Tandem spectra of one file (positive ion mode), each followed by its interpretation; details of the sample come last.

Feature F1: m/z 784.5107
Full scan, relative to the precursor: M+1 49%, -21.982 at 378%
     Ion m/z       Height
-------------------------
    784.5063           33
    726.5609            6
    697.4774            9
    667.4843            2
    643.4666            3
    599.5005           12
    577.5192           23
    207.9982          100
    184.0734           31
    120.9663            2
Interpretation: Ion C40H76NNaO10P+, likely [M+Na]+ of C40H76NO10P; structure open. Estimated probability 0.79. RT = 6.8 min Energy setting: 23.
Fragment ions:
207.9982 = C3H8NNaO6P+
577.5192 = C37H69O4+
599.5005 = C37H68NaO4+
697.4774 = C37H71NaO8P+ (loss of C3H5NO2)
784.5063 = precursor

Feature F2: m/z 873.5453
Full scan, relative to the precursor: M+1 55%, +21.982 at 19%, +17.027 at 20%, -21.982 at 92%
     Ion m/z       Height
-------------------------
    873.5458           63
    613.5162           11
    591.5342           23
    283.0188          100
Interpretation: Ion C44H83NaO13P+, likely [M+Na]+ of C44H83O13P; structure open. Estimated probability 0.89. RT = 6.8 min Energy setting: 23.
Fragment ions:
283.0188 = C6H13NaO9P+
591.5342 = C38H71O4+
613.5162 = C38H70NaO4+
873.5458 = precursor

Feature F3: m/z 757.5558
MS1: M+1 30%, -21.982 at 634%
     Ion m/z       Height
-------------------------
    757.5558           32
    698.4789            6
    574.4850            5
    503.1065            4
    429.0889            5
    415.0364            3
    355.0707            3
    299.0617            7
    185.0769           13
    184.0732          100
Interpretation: Likely the lipid PC 34:3 (C42H78NO8P, [M+H]+). The selected precursor is its M+1 isotope peak. Estimated probability 0.89. RT = 6.8 min Energy setting: 23.

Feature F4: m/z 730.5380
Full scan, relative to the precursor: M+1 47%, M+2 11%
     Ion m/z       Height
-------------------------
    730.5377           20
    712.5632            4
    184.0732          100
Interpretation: Ion C40H77NO8P+, likely [M+H]+ of C40H76NO8P; structure open. Estimated probability 0.90. RT = 6.8 min Energy setting: 23.
Fragment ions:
184.0732 = C5H15NO4P+
730.5377 = precursor

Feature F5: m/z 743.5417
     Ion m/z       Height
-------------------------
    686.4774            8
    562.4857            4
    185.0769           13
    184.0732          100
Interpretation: Ion formula probably C41H77NO8P+. RT = 6.8 min Energy setting: 23.

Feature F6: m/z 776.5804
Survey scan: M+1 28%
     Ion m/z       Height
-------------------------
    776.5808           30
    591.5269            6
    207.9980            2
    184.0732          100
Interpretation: Likely the lipid PC 34:1;O (C42H82NO9P, [M+H]+). Estimated probability 0.74. RT = 6.8 min Energy setting: 23.
Fragment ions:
184.0732 = C5H15NO4P+
776.5808 = precursor

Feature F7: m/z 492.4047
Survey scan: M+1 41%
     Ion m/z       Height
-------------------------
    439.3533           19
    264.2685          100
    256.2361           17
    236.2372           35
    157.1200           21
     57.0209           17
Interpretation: Ion formula probably C30H54NO4+. This scan alone may not settle the call. Estimated probability 0.87. RT = 6.9 min Energy setting: 23.
Candidates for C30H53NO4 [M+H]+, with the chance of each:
CCCCCCCCCCCCCCC(O)C(O)C(CO)NC(=O)CCCCCc1ccccc1 (in silico): 0.11
not listed: 0.89
Fragment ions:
236.2372 = C16H30N+
264.2685 = C18H34N+

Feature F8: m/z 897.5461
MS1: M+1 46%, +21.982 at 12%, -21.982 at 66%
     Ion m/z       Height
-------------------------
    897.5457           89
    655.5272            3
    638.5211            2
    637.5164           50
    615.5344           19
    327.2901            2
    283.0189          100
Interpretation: Ion C46H83NaO13P+, likely [M+Na]+ of C46H83O13P; structure open. Class: Glycerophospholipids. Estimated probability 0.88. RT = 6.9 min Energy setting: 23.
Fragment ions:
283.0189 = C6H13NaO9P+
615.5344 = C40H71O4+
897.5457 = precursor

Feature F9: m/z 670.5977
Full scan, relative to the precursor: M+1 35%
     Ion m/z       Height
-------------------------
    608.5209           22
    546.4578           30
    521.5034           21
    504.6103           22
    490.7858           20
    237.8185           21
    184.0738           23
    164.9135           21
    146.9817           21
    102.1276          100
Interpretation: Likely inorganic or metal-containing ion. Estimated probability 0.65. RT = 6.9 min Energy setting: 23.

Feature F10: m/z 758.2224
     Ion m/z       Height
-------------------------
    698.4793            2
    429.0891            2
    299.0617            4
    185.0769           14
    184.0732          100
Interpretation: Likely siloxane background ion. This scan alone may not settle the call. Estimated probability 0.93. The spectrum may be mixed. RT = 6.9 min Energy setting: 23.

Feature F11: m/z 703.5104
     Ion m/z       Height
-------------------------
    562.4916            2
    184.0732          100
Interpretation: The ion is C38H73NO8P+. The selected precursor is its M+1 isotope peak. Estimated probability 0.97. The spectrum may be mixed. RT = 6.9 min Energy setting: 23.

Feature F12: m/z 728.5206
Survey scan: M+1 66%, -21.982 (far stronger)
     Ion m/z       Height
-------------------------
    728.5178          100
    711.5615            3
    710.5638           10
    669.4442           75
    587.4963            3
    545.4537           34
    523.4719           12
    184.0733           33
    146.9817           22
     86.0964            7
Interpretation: Ion formula probably C38H76NNaO8P+. This scan alone may not settle the call. Estimated probability 0.85. RT = 6.9 min Energy setting: 23.
Fragment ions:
86.0964 = C5H12N+
146.9817 = C2H5NaO4P+
523.4719 = C33H63O4+
545.4537 = C33H62NaO4+
728.5178 = precursor

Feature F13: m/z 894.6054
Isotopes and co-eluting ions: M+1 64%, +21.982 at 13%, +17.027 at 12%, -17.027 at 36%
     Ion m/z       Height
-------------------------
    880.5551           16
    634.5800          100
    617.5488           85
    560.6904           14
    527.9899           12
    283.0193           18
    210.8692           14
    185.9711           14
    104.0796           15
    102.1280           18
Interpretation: Ion formula probably C46H89NO13P+. This ion alone may not settle the call. Estimated probability 0.80. RT = 6.9 min Energy setting: 23.
Fragment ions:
617.5488 = C40H73O4+

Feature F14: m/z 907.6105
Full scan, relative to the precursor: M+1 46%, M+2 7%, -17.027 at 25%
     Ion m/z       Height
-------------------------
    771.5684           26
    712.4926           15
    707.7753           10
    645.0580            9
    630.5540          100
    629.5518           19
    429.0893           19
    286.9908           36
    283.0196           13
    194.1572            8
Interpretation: The ion is C47H89NO13P+. The selected precursor is its M+1 isotope peak. RT = 6.9 min Energy setting: 23.

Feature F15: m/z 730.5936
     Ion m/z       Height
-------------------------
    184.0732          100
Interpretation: Lipid SM 36:2;O2 (C41H81N2O6P, [M+H]+); chains and positions are not fixed. The selected precursor is its M+1 isotope peak. Estimated probability 0.93. The spectrum may be mixed. RT = 6.9 min Energy setting: 23.

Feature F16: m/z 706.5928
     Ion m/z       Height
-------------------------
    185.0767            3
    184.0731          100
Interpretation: Lipid SM 34:0;O2 (C39H81N2O6P, [M+H]+); chains and positions are not fixed. The selected precursor is its M+1 isotope peak. Estimated probability 0.91. The spectrum may be mixed. RT = 6.9 min Energy setting: 23.

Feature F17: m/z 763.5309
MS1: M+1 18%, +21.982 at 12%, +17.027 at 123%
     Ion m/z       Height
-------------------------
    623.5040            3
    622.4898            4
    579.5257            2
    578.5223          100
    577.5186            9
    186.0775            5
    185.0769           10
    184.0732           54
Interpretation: The ion is C40H77NO10P+. The selected precursor is its M+1 isotope peak. RT = 7.0 min Energy setting: 23.

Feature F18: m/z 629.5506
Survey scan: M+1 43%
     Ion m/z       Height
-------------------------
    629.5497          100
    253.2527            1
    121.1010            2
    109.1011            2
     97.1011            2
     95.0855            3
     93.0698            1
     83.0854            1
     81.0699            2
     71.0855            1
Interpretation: Ion formula probably C41H73O4+. Estimated probability 0.74. RT = 7.0 min Energy setting: 23.
Fragment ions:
71.0855 = C5H11+
81.0699 = C6H9+
83.0854 = C6H11+
93.0698 = C7H9+
95.0855 = C7H11+
97.1011 = C7H13+
109.1011 = C8H13+
121.1010 = C9H13+
253.2527 = C17H33O+
629.5497 = precursor

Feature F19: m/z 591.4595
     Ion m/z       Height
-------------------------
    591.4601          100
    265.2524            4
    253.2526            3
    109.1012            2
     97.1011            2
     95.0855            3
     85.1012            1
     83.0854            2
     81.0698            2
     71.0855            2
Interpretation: Ion formula probably C34H64NaO6+. The spectrum may be mixed. RT = 7.0 min Energy setting: 23.
Fragment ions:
71.0855 = C5H11+
81.0698 = C6H9+
83.0854 = C6H11+
85.1012 = C6H13+
95.0855 = C7H11+
97.1011 = C7H13+
109.1012 = C8H13+
253.2526 = C17H33O+
265.2524 = C18H33O+
591.4601 = precursor

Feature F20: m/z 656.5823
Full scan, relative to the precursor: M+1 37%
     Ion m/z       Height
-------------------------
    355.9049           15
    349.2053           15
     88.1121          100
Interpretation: The ion is C39H78NO6+. This scan alone may not settle the call. Estimated probability 0.93. RT = 7.0 min Energy setting: 23.

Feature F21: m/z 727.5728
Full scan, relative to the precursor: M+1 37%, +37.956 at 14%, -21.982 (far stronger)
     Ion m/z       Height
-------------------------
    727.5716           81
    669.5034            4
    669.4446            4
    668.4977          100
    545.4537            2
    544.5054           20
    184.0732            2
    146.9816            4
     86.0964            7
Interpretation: Ion C39H81N2NaO6P+, likely [M+Na]+ of C39H81N2O6P; structure open. Estimated probability 0.86. RT = 7.0 min Energy setting: 23.
Fragment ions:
86.0964 = C5H12N+
146.9816 = C2H5NaO4P+
544.5054 = C34H67NNaO2+
668.4977 = C36H72NNaO6P+ (loss of C3H9N)
727.5716 = precursor

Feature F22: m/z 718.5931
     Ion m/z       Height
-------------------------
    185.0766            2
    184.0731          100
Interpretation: Lipid SM 35:1;O2 (C40H81N2O6P, [M+H]+); chains and positions are not fixed. The selected precursor is its M+1 isotope peak. Estimated probability 0.92. The spectrum may be mixed. RT = 7.0 min Energy setting: 23.

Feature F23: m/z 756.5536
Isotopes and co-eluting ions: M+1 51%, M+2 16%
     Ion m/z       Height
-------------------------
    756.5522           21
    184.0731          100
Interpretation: Ion C42H79NO8P+, likely [M+H]+ of C42H78NO8P; structure open. Estimated probability 0.92. RT = 7.0 min Energy setting: 23.
Fragment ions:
184.0731 = C5H15NO4P+
756.5522 = precursor

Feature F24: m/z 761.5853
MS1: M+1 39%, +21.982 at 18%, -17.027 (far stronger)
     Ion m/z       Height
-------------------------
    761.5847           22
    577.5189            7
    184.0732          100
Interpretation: Likely the lipid PC 34:1 (C42H82NO8P, [M+H]+). The selected precursor is its M+1 isotope peak. Estimated probability 0.87. RT = 7.0 min Energy setting: 23.

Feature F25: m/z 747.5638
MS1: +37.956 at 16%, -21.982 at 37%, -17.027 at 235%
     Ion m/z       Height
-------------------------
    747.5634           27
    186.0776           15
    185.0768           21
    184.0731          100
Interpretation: Tentatively the lipid PC 32:2 (C40H76NO8P, [M+NH4]+). This ion alone may not settle the call. Estimated probability 0.52. RT = 7.0 min Energy setting: 23.
Fragment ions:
184.0731 = C5H15NO4P+
747.5634 = precursor

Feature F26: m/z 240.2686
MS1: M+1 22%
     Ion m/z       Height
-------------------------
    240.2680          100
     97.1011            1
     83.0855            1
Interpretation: The ion is C16H34N+. Estimated probability 1.00. RT = 7.0 min Energy setting: 23.
Fragment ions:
83.0855 = C6H11+
97.1011 = C7H13+
240.2680 = precursor

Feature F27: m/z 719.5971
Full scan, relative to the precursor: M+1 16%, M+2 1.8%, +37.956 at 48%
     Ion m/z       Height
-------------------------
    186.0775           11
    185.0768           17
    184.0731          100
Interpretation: Likely the lipid SM 35:1;O2 (C40H81N2O6P, [M+H]+). The selected precursor is its M+2 isotope peak. Estimated probability 0.78. RT = 7.0 min Energy setting: 23.

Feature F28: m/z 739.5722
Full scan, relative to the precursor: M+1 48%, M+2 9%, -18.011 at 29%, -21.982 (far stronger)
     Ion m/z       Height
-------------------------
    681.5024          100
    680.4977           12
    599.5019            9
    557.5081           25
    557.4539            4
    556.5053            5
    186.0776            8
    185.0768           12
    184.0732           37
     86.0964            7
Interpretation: Ion formula probably C40H81N2NaO6P+. RT = 7.0 min Energy setting: 23.

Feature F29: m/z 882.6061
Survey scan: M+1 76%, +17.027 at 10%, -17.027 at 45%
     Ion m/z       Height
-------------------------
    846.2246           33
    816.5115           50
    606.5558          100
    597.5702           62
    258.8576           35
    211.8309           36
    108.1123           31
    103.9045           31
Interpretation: Ion formula probably C45H89NO13P+. This ion alone may not settle the call. Much of the strong signal is not assigned to this ion. RT = 7.0 min Energy setting: 23.

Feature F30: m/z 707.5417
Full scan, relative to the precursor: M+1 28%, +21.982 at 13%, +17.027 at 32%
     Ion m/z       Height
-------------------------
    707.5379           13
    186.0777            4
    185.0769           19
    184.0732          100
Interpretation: Likely the lipid PC 30:0 (C38H76NO8P, [M+H]+). The selected precursor is its M+1 isotope peak. Estimated probability 0.90. RT = 7.1 min Energy setting: 23.

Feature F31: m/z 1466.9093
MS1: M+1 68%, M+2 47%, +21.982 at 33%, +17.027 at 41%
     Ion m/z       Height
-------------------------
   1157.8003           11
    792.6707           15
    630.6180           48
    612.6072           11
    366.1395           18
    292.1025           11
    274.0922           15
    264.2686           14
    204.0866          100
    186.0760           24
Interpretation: Ion C73H132N3O26+, likely [M+H]+ of C73H131N3O26; structure open. Class: Sphingolipids. Estimated probability 0.96. RT = 7.1 min Energy setting: 23.
Candidates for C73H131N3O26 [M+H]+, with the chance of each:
GM2 d18:1/24:1, CCCCCCCCC=CCCCCCCCCCCCCCC(=O)NC(COC1OC(CO)C(OC2OC(CO)C(OC3OC(CO)C(O)C(O)C3NC(C)=O)C(OC3(C(=O)O)CC(O)C(NC(C)=O)C(C(O)C(O)CO)O3)C2O)C(O)C1O)C(O)C=CCCCCCCCCCCCCC: 0.30
not listed: 0.70
Fragment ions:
186.0760 = C8H12NO4+
204.0866 = C8H14NO5+
264.2686 = C18H34N+
274.0922 = C11H16NO7+
292.1025 = C11H18NO8+
366.1395 = C14H24NO10+

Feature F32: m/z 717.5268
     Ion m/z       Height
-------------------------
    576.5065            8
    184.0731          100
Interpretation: The ion is C39H75NO8P+. Class: Glycerophospholipids. The selected precursor is its M+1 isotope peak. Estimated probability 0.96. The spectrum may be mixed. RT = 7.1 min Energy setting: 23.

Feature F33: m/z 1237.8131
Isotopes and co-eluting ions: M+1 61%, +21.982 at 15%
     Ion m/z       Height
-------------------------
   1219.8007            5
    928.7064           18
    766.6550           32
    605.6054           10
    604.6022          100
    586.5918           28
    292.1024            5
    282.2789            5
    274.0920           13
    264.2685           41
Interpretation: Ion C63H117N2O21+, likely [M+H]+ of C63H116N2O21; structure open. Much of the strong signal is not assigned to this ion. RT = 7.1 min Energy setting: 23.

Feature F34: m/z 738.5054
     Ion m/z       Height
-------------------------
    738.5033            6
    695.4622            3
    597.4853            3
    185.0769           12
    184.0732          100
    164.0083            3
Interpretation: Ion formula probably C39H74NNaO8P+. Estimated probability 0.78. The spectrum may be mixed. RT = 7.1 min Energy setting: 23.

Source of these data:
Species: Homo sapiens
Mass spectrometer: Thermo Orbitrap Exploris 240
Sample metadata: strain: HFF-hTERT fibroblasts; time: 72 hours post infection; treatment: HCMV infection (TB40/E-GFP); material: cultured fibroblast cells; sample source: Primary human fibroblast cells (HFF); chromatography: Reversed phase; Phenomenex Kinetex C18 (100 x 2.1mm,2.6um)
Project: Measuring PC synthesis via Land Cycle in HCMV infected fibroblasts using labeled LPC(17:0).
